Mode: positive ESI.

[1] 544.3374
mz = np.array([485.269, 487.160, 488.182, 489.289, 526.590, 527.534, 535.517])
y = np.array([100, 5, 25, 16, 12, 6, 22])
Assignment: Best ion formula, uncertain: C26H52NNaO7P+. Some main peaks are unassigned, so the spectrum may be mixed. RT = 1114 s

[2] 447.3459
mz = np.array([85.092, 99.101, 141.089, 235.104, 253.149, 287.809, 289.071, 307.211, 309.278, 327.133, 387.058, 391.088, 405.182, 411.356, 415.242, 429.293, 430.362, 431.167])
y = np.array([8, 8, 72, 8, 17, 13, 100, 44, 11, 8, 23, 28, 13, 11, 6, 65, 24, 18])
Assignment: Best ion formula, uncertain: C28H47O4+. Some main peaks are unassigned, so the spectrum may be mixed. RT = 1089 s

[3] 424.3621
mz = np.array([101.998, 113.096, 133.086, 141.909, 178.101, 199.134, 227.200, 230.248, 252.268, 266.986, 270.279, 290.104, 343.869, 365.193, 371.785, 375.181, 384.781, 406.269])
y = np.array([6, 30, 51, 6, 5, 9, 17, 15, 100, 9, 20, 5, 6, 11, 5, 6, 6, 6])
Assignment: Composition C22H50NO6+; not identified further. A better scan would help confirm this. RT = 1062 s

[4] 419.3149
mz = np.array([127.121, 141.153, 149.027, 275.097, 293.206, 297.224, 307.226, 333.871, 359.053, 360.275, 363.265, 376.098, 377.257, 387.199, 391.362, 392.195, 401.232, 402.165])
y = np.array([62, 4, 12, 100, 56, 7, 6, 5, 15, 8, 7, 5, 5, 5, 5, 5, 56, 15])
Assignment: Composition C26H43O4+; not identified further. A better scan would help confirm this. Some main peaks are unassigned, so the spectrum may be mixed. RT = 1062 s

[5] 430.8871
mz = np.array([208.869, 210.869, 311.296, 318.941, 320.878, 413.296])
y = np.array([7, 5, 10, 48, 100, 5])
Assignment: Likely inorganic or metal-containing ion. RT = 1100 s

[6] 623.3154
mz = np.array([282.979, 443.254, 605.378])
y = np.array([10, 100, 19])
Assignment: A weak lead: LPI 18:0, C27H53O12P, [M+Na]+. A better scan would help confirm this. RT = 1052 s.
Fragment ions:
  443.254 C21H41NaO6P+

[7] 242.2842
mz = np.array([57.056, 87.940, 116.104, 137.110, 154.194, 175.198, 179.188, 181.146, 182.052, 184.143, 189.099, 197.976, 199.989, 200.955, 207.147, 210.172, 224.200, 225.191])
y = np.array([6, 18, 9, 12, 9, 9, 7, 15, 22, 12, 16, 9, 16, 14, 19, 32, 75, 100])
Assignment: Best ion formula, uncertain: C16H36N+. RT = 1169 s

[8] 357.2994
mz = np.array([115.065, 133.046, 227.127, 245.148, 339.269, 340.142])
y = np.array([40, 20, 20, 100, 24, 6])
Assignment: Best ion formula, uncertain: C21H41O4+. A better scan would help confirm this. Some main peaks are unassigned, so the spectrum may be mixed. RT = 1113 s

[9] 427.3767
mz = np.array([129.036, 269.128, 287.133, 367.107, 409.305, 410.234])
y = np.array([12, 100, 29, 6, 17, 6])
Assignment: Composition C26H51O4+; not identified further. A better scan would help confirm this. Some main peaks are unassigned, so the spectrum may be mixed. RT = 1125 s

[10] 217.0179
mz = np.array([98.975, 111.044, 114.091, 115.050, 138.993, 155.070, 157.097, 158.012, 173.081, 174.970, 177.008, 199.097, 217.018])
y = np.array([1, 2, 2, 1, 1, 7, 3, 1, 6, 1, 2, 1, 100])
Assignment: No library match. No confident formula. Mass differences fit C3H6 to 174.970. RT = 1085 s

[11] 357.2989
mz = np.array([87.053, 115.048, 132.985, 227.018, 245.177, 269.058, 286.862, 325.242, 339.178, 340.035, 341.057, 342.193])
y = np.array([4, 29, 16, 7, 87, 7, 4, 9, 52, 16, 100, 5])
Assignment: Best ion formula, uncertain: C21H41O4+. Some main peaks are unassigned, so the spectrum may be mixed. RT = 1056 s

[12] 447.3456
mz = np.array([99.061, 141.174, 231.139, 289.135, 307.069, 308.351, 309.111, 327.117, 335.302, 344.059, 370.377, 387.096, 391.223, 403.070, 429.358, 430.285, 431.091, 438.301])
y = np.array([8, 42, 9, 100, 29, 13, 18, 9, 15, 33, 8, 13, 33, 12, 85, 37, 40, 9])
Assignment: Best ion formula, uncertain: C28H47O4+. A better scan would help confirm this. Some main peaks are unassigned, so the spectrum may be mixed. RT = 1150 s

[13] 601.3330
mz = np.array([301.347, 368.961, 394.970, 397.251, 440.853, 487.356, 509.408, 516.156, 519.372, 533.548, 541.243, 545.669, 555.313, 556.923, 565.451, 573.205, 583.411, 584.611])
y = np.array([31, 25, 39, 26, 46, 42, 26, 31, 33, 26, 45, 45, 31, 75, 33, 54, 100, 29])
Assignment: Composition C27H54O12P+; not identified further. Another ion of the same compound would help confirm this. RT = 1054 s

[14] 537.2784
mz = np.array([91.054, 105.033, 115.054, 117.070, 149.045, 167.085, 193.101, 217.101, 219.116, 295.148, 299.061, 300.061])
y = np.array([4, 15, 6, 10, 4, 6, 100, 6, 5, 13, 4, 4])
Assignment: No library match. No confident formula. Low-mass fragments fit 117.070 C9H9+, 115.054 C9H7+. RT = 1170 s

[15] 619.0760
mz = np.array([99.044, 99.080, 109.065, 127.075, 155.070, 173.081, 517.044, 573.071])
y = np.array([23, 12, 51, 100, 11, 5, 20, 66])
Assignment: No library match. Formula candidates: C23H23O20+ 0.73; C21H24NaO20+ 0.18. The first would be C23H22O20 as [M+H]+. Under C23H23O20+: fragments: 573.071 C22H21O18+, 517.044 C19H17O17+, 173.081 C8H13O4+, 155.070 C8H11O3+, 127.075 C7H11O2+, 109.065 C7H9O+, 99.080 C6H11O+, 99.044 C5H7O2+. Mass differences fit CH2O2 to 573.071. RT = 1034 s

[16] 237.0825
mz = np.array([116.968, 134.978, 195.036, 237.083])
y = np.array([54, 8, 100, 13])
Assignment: Likely calcium adduct ion: CaC8H21O3S+. RT = 1119 s

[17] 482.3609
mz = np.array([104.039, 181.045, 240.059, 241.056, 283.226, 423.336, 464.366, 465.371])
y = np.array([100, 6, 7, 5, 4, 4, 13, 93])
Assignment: Composition C24H53NO6P+; not identified further. A better scan would help confirm this. RT = 1173 s

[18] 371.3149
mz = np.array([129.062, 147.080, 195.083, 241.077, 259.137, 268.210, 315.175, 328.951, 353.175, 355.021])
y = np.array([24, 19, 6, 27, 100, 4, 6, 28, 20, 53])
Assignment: Composition C22H43O4+; not identified further. A better scan would help confirm this. Some main peaks are unassigned, so the spectrum may be mixed. RT = 1048 s

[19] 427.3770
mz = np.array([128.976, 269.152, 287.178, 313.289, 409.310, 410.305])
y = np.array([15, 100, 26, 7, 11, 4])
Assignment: Composition C26H51O4+; not identified further. A better scan would help confirm this. Some main peaks are unassigned, so the spectrum may be mixed. RT = 1065 s

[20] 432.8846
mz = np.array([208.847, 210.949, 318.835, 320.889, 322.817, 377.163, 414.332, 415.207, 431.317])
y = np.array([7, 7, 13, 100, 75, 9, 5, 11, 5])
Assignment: Likely inorganic or metal-containing ion. A better scan would help confirm this. RT = 1076 s

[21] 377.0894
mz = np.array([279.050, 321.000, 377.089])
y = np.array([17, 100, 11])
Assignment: Likely calcium adduct ion: CaC17H21O7+. A better scan would help confirm this. RT = 1138 s

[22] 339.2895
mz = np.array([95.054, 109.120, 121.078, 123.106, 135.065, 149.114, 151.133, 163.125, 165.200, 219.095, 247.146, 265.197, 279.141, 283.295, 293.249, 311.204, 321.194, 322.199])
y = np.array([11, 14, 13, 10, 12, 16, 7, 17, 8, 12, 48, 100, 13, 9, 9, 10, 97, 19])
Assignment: Composition C21H39O3+; not identified further. A better scan would help confirm this. Some main peaks are unassigned, so the spectrum may be mixed. RT = 1083 s

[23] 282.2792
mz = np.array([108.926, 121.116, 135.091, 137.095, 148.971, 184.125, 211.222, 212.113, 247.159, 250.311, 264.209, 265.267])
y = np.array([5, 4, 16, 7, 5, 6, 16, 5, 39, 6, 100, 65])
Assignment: Best ion formula, uncertain: C18H36NO+. RT = 1165 s

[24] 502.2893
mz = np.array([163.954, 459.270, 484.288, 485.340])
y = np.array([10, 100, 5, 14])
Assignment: C23H46NNaO7P+; most likely C23H46NO7P as [M+Na]+. No structure assigned. A better scan would help confirm this. RT = 1075 s

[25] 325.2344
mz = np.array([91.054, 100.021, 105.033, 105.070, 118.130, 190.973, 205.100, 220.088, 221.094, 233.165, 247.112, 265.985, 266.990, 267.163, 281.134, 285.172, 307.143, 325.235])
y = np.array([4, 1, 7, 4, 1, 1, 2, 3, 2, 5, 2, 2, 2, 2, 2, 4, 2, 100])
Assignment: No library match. No confident formula. Low-mass fragments fit 105.070 C8H9+, 91.054 C7H7+. RT = 1096 s

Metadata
Sample origin: Homo sapiens
Mass spectrometer: LTQ Orbitrap Velos
Run details: treatment: pandemic H1N1 influenza virus (Cal04); strain: Calu-3; time: 36 h; material: cultured lung cells, lipid extract; method: lipidomics LC-MS/MS, positive mode, C18 column, LTQ Orbitrap Velos; extract: MPLEx chloroform/methanol, organic phase (lipids)
Study: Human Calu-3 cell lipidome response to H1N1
